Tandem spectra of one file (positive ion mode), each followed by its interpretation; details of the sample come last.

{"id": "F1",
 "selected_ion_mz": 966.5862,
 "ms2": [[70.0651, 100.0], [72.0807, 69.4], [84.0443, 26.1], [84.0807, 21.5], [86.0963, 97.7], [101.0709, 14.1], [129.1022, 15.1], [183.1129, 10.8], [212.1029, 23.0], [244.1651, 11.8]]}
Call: Low-mass fragments fit 129.1022 C6H13N2O+, 101.0709 C4H9N2O+, 86.0963 C5H12N+, 84.0807 C5H10N+, 84.0443 C4H6NO+, 72.0807 C4H10N+, 70.0651 C4H8N+. No confident formula. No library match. Observed at 294 s.

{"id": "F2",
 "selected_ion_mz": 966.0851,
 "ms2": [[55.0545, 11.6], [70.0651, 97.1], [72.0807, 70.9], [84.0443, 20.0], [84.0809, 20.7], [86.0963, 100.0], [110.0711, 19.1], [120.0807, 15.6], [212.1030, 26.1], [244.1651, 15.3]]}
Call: Low-mass fragments fit 120.0807 C8H10N+, 110.0711 C5H8N3+, 86.0963 C5H12N+, 84.0809 C5H10N+, 84.0443 C4H6NO+, 72.0807 C4H10N+, 70.0651 C4H8N+, 55.0545 C4H7+. No confident formula. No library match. Observed at 294 s.

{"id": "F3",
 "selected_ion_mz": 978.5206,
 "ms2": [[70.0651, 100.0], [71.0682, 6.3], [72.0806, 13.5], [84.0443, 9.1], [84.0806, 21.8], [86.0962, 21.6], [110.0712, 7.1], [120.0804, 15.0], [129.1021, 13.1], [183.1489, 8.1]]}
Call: Low-mass fragments fit 129.1021 C6H13N2O+, 120.0804 C8H10N+, 110.0712 C5H8N3+, 86.0962 C5H12N+, 84.0806 C5H10N+, 84.0443 C4H6NO+, 72.0806 C4H10N+, 70.0651 C4H8N+. No confident formula. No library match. Observed at 295 s.

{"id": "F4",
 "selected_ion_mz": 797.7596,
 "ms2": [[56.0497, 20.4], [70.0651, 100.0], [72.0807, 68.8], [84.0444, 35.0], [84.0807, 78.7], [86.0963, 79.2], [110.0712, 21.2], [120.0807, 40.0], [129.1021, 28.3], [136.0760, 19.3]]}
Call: Low-mass fragments fit 136.0760 C8H10NO+, 129.1021 C6H13N2O+, 120.0807 C8H10N+, 110.0712 C5H8N3+, 86.0963 C5H12N+, 84.0807 C5H10N+, 84.0444 C4H6NO+, 72.0807 C4H10N+, 70.0651 C4H8N+, 56.0497 C3H6N+. No confident formula. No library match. Observed at 299 s.

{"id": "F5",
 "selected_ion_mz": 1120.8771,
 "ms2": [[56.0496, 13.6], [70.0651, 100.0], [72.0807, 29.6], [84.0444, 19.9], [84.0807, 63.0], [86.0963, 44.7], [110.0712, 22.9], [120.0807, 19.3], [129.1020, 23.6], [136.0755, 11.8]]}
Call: Low-mass fragments fit 136.0755 C8H10NO+, 129.1020 C6H13N2O+, 120.0807 C8H10N+, 110.0712 C5H8N3+, 86.0963 C5H12N+, 84.0807 C5H10N+, 84.0444 C4H6NO+, 72.0807 C4H10N+, 70.0651 C4H8N+, 56.0496 C3H6N+. No confident formula. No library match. Observed at 300 s.

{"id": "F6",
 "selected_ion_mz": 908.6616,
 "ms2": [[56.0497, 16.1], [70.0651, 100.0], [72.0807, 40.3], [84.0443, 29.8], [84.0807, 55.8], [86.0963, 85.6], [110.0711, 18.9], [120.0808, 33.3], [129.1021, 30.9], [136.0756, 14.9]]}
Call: Low-mass fragments fit 136.0756 C8H10NO+, 129.1021 C6H13N2O+, 120.0808 C8H10N+, 110.0711 C5H8N3+, 86.0963 C5H12N+, 84.0807 C5H10N+, 84.0443 C4H6NO+, 72.0807 C4H10N+, 70.0651 C4H8N+, 56.0497 C3H6N+. No confident formula. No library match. Observed at 300 s.

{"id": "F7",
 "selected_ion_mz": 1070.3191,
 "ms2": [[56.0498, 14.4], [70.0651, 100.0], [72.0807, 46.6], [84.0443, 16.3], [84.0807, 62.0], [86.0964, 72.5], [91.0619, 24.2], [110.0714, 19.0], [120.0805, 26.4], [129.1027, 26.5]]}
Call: Low-mass fragments fit 129.1027 C6H13N2O+, 120.0805 C8H10N+, 86.0964 C5H12N+, 84.0807 C5H10N+, 84.0443 C4H6NO+, 72.0807 C4H10N+, 70.0651 C4H8N+, 56.0498 C3H6N+. No confident formula. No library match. Observed at 300 s.

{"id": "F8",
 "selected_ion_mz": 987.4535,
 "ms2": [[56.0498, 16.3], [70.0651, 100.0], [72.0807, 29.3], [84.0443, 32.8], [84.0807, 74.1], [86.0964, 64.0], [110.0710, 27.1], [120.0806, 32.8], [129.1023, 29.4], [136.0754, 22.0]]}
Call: Low-mass fragments fit 129.1023 C6H13N2O+, 120.0806 C8H10N+, 110.0710 C5H8N3+, 86.0964 C5H12N+, 84.0807 C5H10N+, 84.0443 C4H6NO+, 72.0807 C4H10N+, 70.0651 C4H8N+, 56.0498 C3H6N+. No confident formula. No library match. Observed at 303 s.

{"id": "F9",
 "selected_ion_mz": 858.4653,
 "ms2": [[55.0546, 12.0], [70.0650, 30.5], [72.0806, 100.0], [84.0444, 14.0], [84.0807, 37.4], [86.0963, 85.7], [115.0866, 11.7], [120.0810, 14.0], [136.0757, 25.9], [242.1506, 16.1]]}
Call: Low-mass fragments fit 136.0757 C8H10NO+, 120.0810 C8H10N+, 115.0866 C5H11N2O+, 86.0963 C5H12N+, 84.0807 C5H10N+, 84.0444 C4H6NO+, 72.0806 C4H10N+, 70.0650 C4H8N+, 55.0546 C4H7+. No confident formula. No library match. Observed at 316 s.

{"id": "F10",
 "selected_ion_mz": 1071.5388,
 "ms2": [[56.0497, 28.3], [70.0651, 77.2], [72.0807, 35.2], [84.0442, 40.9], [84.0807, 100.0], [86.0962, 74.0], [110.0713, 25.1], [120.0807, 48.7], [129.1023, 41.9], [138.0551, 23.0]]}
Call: Low-mass fragments fit 138.0551 C7H8NO2+, 129.1023 C6H13N2O+, 120.0807 C8H10N+, 110.0713 C5H8N3+, 86.0962 C5H12N+, 84.0807 C5H10N+, 84.0442 C4H6NO+, 72.0807 C4H10N+, 70.0651 C4H8N+, 56.0497 C3H6N+. No confident formula. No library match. Observed at 323 s.

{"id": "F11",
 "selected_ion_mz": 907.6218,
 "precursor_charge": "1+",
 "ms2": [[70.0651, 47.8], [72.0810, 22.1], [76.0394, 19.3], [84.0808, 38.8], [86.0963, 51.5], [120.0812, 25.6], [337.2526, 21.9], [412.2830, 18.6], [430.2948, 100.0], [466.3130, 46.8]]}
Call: Likely formula C25H43NO6 ([2M+H]+, ion C50H87N2O12+). Another ion of the same compound would help confirm this. Observed at 342 s.
Annotated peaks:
70.0651: C4H8N+
72.0810: C4H10N+
76.0394: C2H6NO2+
84.0808: C5H10N+
86.0963: C5H12N+
120.0812: C8H10N+
337.2526: C24H33O+
412.2830: C26H38NO3+
430.2948: C26H40NO4+

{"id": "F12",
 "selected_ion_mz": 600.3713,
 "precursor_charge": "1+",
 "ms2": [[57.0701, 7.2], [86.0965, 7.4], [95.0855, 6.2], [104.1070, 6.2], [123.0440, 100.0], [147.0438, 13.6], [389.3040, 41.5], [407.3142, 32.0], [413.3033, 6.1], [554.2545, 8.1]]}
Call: Ion formula probably C31H54NO10+. Observed at 451 s.
Annotated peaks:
57.0701: C4H9+
95.0855: C7H11+
123.0440: C7H7O2+
147.0438: C9H7O2+
389.3040: C25H41O3+
407.3142: C25H43O4+
Ranked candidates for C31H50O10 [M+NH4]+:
O=C(O)CCCCCCCCCCCCCCCCCCc1cc(O)cc(OC2OC(C(=O)O)C(O)C(O)C2O)c1 (in silico) 0.11
other 0.89

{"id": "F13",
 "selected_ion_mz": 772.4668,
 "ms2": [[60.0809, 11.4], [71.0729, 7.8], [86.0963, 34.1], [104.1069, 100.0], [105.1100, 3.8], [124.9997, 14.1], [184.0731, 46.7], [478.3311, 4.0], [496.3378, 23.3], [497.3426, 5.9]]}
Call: Low-mass fragments fit 104.1069 C5H14NO+, 86.0963 C5H12N+, 60.0809 C3H10N+. No confident formula. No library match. Observed at 459 s.

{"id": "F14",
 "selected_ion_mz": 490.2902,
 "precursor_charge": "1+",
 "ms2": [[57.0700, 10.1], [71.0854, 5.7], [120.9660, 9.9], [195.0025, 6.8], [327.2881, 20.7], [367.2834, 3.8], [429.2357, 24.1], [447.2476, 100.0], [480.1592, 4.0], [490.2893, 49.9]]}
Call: A weak lead: LPE 17:0, C22H46NO7P, [M+Na]+. Observed at 476 s.
Annotated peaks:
57.0700: C4H9+
71.0854: C5H11+
195.0025: C3H9NaO6P+
327.2881: C20H39O3+
429.2357: C20H39NaO6P+ (C2H7NO lost)
447.2476: C20H41NaO7P+ (C2H5N lost)
490.2893: C22H46NNaO7P+ precursor

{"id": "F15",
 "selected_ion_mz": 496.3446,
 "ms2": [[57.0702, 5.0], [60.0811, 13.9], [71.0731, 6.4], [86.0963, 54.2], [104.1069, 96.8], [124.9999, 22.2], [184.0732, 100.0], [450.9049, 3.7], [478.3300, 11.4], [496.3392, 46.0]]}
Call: Low-mass fragments fit 104.1069 C5H14NO+, 86.0963 C5H12N+, 60.0811 C3H10N+, 57.0702 C4H9+. No confident formula. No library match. Observed at 495 s.

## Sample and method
Species: Mus musculus
MS platform: Q Exactive
Study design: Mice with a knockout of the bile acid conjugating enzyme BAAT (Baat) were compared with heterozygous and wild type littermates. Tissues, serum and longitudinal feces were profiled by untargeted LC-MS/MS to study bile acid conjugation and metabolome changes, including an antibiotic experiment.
Material: jejunum
Extract: 70% methanol
Genotype: Baat knockout
Study: BAAT knockout mouse metabolome
Keywords: Mouse, bile acid, BAAT
